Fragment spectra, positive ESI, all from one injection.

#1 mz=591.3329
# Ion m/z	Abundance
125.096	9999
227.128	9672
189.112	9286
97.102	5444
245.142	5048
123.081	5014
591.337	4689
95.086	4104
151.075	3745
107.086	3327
By mass alone: 107.086 C8H11+, 97.102 C7H13+, 95.086 C7H11+. No formula scored well. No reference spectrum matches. Retention 4.3 min.

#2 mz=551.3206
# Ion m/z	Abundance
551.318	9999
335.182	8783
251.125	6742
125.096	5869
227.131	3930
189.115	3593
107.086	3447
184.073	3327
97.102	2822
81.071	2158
By mass alone: 107.086 C8H11+, 97.102 C7H13+. No formula scored well. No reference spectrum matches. Retention 4.3 min.

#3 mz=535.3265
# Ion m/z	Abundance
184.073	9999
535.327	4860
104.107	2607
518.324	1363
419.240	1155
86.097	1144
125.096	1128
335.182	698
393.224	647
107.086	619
By mass alone: 107.086 C8H11+, 104.107 C5H14NO+, 86.097 C5H12N+. Often a marker: 104.107 (choline); isomers are possible. No formula scored well. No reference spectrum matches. Retention 4.3 min.

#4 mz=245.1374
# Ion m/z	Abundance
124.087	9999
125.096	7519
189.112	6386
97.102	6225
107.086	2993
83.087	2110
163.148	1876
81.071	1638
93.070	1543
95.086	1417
By mass alone: 107.086 C8H11+, 97.102 C7H13+, 95.086 C7H11+, 93.070 C7H9+, 81.071 C6H9+. No formula scored well. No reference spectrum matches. Retention 4.3 min.

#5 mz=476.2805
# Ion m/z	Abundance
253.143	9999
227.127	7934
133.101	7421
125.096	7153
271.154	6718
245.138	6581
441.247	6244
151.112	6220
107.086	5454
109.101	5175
By mass alone: 133.101 C10H13+, 109.101 C8H13+, 107.086 C8H11+. No formula scored well. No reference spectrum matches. Retention 4.4 min.

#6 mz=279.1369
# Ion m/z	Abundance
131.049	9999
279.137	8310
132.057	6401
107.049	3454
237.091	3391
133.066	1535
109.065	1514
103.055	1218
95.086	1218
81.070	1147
Tentative composition C19H19O2+. Retention 4.4 min.
Annotated peaks: 81.070 = C6H9+; 95.086 = C7H11+; 103.055 = C8H7+; 107.049 = C7H7O+; 109.065 = C7H9O+; 131.049 = C9H7O+; 132.057 = C9H8O+•; 133.066 = C9H9O+; 237.091 = C16H13O2+ loss of C3H6; 279.137 = C19H19O2+ precursor

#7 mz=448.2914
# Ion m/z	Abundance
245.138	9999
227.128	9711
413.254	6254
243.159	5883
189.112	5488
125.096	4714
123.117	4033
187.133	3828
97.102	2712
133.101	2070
Tentative composition C22H42NO8+. Retention 4.4 min.
Annotated peaks: 97.102 = C7H13+; 123.117 = C9H15+; 133.101 = C10H13+; 187.133 = C10H19O3+; 189.112 = C9H17O4+; 227.128 = C12H19O4+; 243.159 = C13H23O4+; 245.138 = C12H21O5+; 413.254 = C22H37O7+ loss of H2O + NH3

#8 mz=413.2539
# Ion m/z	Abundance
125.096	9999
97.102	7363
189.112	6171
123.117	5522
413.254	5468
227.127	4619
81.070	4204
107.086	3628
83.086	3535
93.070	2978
Tentative composition C22H37O7+. Retention 4.4 min.
Annotated peaks: 81.070 = C6H9+; 83.086 = C6H11+; 93.070 = C7H9+; 97.102 = C7H13+; 107.086 = C8H11+; 123.117 = C9H15+; 189.112 = C9H17O4+; 227.127 = C12H19O4+; 413.254 = C22H37O7+ precursor

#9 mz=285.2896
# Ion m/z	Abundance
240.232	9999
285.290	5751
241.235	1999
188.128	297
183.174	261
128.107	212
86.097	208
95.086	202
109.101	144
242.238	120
Likely N-[3-(Dimethylamino)propyl]dodecanamide, CCCCCCCCCCCC(=O)NCCCN(C)C or a close isomer (C17H36N2O, [M+H]+). Retention 4.4 min.
Ranked candidates for C17H36N2O [M+H]+: N-[3-(Dimethylamino)propyl]dodecanamide, CCCCCCCCCCCC(=O)NCCCN(C)C, p=90%; not listed, p=10%
Annotated peaks: 240.232 = C15H30NO+ loss of C2H7N; 285.290 = C17H37N2O+ precursor

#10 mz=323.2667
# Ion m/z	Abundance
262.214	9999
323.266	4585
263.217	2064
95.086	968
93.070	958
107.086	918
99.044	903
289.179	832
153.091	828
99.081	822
Likely lauramidopropyl dimethylamine oxide, CCCCCCCCCCCC(=O)NCCC[N+](C)(C)[O-] or a close isomer (C17H36N2O2, [M+Na]+). Likely class: Fatty Acyls. This ion alone may not settle the call. Retention 4.4 min.
Annotated peaks: 93.070 = C7H9+; 95.086 = C7H11+; 99.044 = C5H7O2+; 99.081 = C6H11O+; 107.086 = C8H11+; 153.091 = C9H13O2+; 262.214 = C15H29NNaO+ loss of C2H7NO; 323.266 = C17H36N2NaO2+ precursor

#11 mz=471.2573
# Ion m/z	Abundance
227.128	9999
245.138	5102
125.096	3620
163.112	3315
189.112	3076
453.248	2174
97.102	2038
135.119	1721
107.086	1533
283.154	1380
Ion C24H39O9+, likely [M+H]+ of C24H38O9; structure open. Retention 4.4 min.
Annotated peaks: 97.102 = C7H13+; 107.086 = C8H11+; 163.112 = C11H15O+; 189.112 = C9H17O4+; 227.128 = C12H19O4+; 245.138 = C12H21O5+; 283.154 = C15H23O5+; 453.248 = C24H37O8+ loss of H2O

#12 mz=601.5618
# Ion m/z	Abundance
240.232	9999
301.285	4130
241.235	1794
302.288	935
Tentative composition C34H73N4O4+. Retention 4.4 min.
Ranked candidates for C17H36N2O2 [2M+H]+: lauramidopropyl dimethylamine oxide, CCCCCCCCCCCC(=O)NCCC[N+](C)(C)[O-], p=30%; not listed, p=70%
Annotated peaks: 240.232 = C15H30NO+; 301.285 = C17H37N2O2+

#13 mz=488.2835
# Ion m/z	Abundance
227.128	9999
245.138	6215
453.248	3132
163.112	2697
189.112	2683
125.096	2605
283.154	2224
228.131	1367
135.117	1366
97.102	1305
Losses from the precursor: H2O + NH3 to 453.248. By mass alone: 135.117 C10H15+, 97.102 C7H13+. Candidate ion formulas, none certain: C24H42NO9+ (89% of fragment height). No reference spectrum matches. Retention 4.4 min.

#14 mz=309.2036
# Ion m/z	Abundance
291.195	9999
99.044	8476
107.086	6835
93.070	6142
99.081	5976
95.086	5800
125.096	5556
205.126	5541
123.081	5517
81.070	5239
Losses from the precursor: H2O to 291.195. By mass alone: 107.086 C8H11+, 99.081 C6H11O+, 99.044 C5H7O2+, 95.086 C7H11+, 93.070 C7H9+, 81.070 C6H9+. Candidate ion formulas, none certain: C16H30NaO4+ (77% of fragment height). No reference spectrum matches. Retention 4.4 min.

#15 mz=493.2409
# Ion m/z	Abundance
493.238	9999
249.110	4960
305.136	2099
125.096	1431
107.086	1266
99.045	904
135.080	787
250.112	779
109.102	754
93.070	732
Ion C24H38NaO9+, likely [M+Na]+ of C24H38O9; structure open. Retention 4.4 min.
Annotated peaks: 93.070 = C7H9+; 99.045 = C5H7O2+; 107.086 = C8H11+; 109.102 = C8H13+; 135.080 = C9H11O+; 249.110 = C12H18NaO4+; 305.136 = C15H22NaO5+; 493.238 = C24H38NaO9+ precursor

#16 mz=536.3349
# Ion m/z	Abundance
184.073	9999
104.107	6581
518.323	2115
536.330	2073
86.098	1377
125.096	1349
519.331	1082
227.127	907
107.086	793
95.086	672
Tentatively the lipid LPC 18:2;O (C26H50NO8P, [M+H]+). Retention 4.4 min.
Annotated peaks: 95.086 = C7H11+; 104.107 = C5H14NO+; 107.086 = C8H11+; 184.073 = C5H15NO4P+; 227.127 = C12H19O4+; 518.323 = C26H49NO7P+ loss of H2O; 536.330 = C26H51NO8P+ precursor

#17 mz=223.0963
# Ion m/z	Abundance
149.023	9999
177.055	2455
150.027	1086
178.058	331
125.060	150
Likely Diethyl phthalate, CCOC(=O)c1ccccc1C(=O)OCC (C12H14O4, [M+H]+). Retention 4.4 min.
Ranked candidates for C12H14O4 [M+H]+: Diethyl phthalate, CCOC(=O)c1ccccc1C(=O)OCC, p=86%; not listed, p=14%
Annotated peaks: 149.023 = C8H5O3+ loss of C4H10O; 177.055 = C10H9O3+ loss of C2H6O

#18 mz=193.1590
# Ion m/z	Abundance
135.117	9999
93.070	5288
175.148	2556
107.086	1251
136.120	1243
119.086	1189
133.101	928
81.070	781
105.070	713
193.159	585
Ion C13H21O+, likely [M+H]+ of C13H20O; structure open. Retention 4.4 min.
Ranked candidates for C13H20O [M+H]+: Ionone, CC(=O)C=CC1C(C)=CCCC1(C)C, p=10%; 1-(3-methyl-6-prop-1-en-2-ylcyclohex-2-en-1-yl)propan-2-one, C=C(C)C1CCC(C)=CC1CC(C)=O, p=5%; pseudoionone, CC(=O)C=CC=C(C)CCC=C(C)C, p=4%; not listed, p=81%
Annotated peaks: 81.070 = C6H9+; 93.070 = C7H9+; 105.070 = C8H9+ loss of C5H12O; 107.086 = C8H11+ loss of C5H10O; 119.086 = C9H11+ loss of C4H10O; 133.101 = C10H13+ loss of C3H8O; 135.117 = C10H15+ loss of C3H6O; 175.148 = C13H19+ loss of H2O; 193.159 = C13H21O+ precursor

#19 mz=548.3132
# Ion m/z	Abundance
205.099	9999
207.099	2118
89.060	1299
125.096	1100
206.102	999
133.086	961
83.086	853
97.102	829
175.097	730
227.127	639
By mass alone: 97.102 C7H13+, 89.060 C4H9O2+, 83.086 C6H11+. No formula scored well. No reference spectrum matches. Retention 4.4 min.

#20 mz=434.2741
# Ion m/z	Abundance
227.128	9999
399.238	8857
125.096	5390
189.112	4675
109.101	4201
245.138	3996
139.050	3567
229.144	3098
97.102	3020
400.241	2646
Ion C21H40NO8+, likely [M+NH4]+ of C21H36O8; structure open. Retention 4.4 min.
Annotated peaks: 97.102 = C7H13+; 109.101 = C8H13+; 189.112 = C9H17O4+; 227.128 = C12H19O4+; 229.144 = C12H21O4+; 245.138 = C12H21O5+; 399.238 = C21H35O7+ loss of H2O + NH3

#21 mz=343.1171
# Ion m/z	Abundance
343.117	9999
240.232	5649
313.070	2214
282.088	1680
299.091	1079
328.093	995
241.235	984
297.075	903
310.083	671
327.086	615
Composition C19H19O6+; not identified further. Retention 4.4 min.
Annotated peaks: 282.088 = C17H14O4+•; 297.075 = C17H13O5+ loss of C2H6O; 299.091 = C17H15O5+ loss of C2H4O; 310.083 = C18H14O5+•; 313.070 = C17H13O6+ loss of C2H6; 327.086 = C18H15O6+ loss of CH4; 328.093 = C18H16O6+•; 343.117 = C19H19O6+ precursor

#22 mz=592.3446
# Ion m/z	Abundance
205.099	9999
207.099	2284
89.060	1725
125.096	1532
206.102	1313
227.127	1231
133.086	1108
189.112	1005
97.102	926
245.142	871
Ion C26H55ClNO11+, likely [M+NH4]+ of C26H51ClO11; structure open. Retention 4.4 min.
Ranked candidates for C26H51ClO11 [M+NH4]+: O=C(CCCCCCCCl)OCCOCCOCCOCCOCCOCCOCCOCCOCCO (in silico), p=21%; not listed, p=79%
Annotated peaks: 89.060 = C4H9O2+; 97.102 = C7H13+; 133.086 = C6H13O3+; 189.112 = C9H17O4+; 205.099 = C10H18ClO2+; 227.127 = C12H19O4+

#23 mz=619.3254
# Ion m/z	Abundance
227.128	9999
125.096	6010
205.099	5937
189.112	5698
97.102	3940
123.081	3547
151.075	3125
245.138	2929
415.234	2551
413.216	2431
By mass alone: 97.102 C7H13+. No formula scored well. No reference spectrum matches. Retention 4.4 min.

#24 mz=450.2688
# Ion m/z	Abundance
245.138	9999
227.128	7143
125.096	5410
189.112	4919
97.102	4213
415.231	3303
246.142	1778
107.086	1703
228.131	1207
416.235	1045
Tentative composition C21H40NO9+. Retention 4.5 min.
Annotated peaks: 97.102 = C7H13+; 107.086 = C8H11+; 189.112 = C9H17O4+; 227.128 = C12H19O4+; 245.138 = C12H21O5+; 415.231 = C21H35O8+ loss of H2O + NH3

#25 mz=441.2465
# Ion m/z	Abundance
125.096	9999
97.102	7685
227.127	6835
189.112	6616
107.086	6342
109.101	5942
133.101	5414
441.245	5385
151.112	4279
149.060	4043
By mass alone: 151.112 C10H15O+, 133.101 C10H13+, 109.101 C8H13+, 107.086 C8H11+, 97.102 C7H13+. No formula scored well. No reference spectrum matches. Retention 4.5 min.

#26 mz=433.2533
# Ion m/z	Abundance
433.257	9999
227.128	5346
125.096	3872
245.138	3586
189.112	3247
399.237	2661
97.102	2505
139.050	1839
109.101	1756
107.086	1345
By mass alone: 139.050 C6H7N2O2+, 109.101 C8H13+, 107.086 C8H11+, 97.102 C7H13+. Candidate ion formulas, none certain: C20H37N2O8+ (90% of fragment height). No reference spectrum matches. Retention 4.5 min.

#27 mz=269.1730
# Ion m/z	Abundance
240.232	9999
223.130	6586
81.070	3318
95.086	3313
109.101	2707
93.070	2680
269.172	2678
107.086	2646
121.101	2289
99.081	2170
Tentative composition C15H25O4+. This ion alone may not settle the call. Retention 4.5 min.
Annotated peaks: 81.070 = C6H9+; 93.070 = C7H9+; 95.086 = C7H11+; 99.081 = C6H11O+; 107.086 = C8H11+; 109.101 = C8H13+; 121.101 = C9H13+; 269.172 = C15H25O4+ precursor

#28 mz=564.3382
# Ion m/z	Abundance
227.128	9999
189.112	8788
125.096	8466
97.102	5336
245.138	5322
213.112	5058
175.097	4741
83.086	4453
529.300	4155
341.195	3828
Tentative composition C27H50NO11+. Retention 4.5 min.
Annotated peaks: 83.086 = C6H11+; 97.102 = C7H13+; 175.097 = C8H15O4+; 189.112 = C9H17O4+; 213.112 = C11H17O4+; 227.128 = C12H19O4+; 245.138 = C12H21O5+; 341.195 = C18H29O6+; 529.300 = C27H45O10+ loss of H2O + NH3

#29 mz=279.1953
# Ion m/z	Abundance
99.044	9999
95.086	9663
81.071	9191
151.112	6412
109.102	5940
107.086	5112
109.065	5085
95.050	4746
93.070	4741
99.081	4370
By mass alone: 109.102 C8H13+, 109.065 C7H9O+, 107.086 C8H11+, 99.081 C6H11O+, 99.044 C5H7O2+, 95.086 C7H11+, 95.050 C6H7O+, 93.070 C7H9+. No formula scored well. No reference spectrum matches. Retention 4.5 min.

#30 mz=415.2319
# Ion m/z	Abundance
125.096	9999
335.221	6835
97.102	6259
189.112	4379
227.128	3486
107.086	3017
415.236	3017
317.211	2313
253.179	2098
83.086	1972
Composition C21H35O8+; not identified further. A better scan would help confirm this. Retention 4.5 min.
Annotated peaks: 83.086 = C6H11+; 97.102 = C7H13+; 107.086 = C8H11+; 189.112 = C9H17O4+; 227.128 = C12H19O4+; 253.179 = C15H25O3+; 317.211 = C20H29O3+ loss of CH6O5; 335.221 = C20H31O4+ loss of CH4O4; 415.236 = C21H35O8+ precursor

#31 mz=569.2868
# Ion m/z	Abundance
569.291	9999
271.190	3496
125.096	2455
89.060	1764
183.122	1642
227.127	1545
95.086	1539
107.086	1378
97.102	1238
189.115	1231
By mass alone: 107.086 C8H11+, 97.102 C7H13+, 95.086 C7H11+, 89.060 C4H9O2+. Often a marker: 89.060 (polyethylene glycol unit); isomers are possible. No formula scored well. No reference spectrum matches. Retention 4.5 min.

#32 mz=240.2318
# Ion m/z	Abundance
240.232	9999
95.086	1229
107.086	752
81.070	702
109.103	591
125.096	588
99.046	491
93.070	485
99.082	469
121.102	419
Tentative composition C15H30NO+. Retention 4.5 min.

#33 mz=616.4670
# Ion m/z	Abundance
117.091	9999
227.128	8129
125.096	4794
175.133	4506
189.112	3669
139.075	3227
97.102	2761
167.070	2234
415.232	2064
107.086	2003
By mass alone: 117.091 C6H13O2+, 107.086 C8H11+, 97.102 C7H13+. Candidate ion formulas, none certain: C36H62N3O5+ (88% of fragment height); C34H67NO6P+ (88% of fragment height). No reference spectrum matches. Retention 4.5 min.

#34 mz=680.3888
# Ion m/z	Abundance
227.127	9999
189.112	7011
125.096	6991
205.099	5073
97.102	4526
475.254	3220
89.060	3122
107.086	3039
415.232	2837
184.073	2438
Tentative composition C32H58NO14+. A better scan would help confirm this. Retention 4.5 min.
Annotated peaks: 89.060 = C4H9O2+; 97.102 = C7H13+; 107.086 = C8H11+; 184.073 = C9H12O4+•; 189.112 = C9H17O4+; 227.127 = C12H19O4+; 415.232 = C21H35O8+; 475.254 = C23H39O10+

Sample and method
Listed for the study as a whole: Homo sapiens, environmental samples
Instrument: Orbitrap (Q-Exactive)
Study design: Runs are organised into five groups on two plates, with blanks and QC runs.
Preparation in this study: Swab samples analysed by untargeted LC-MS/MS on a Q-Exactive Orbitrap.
Material: swab
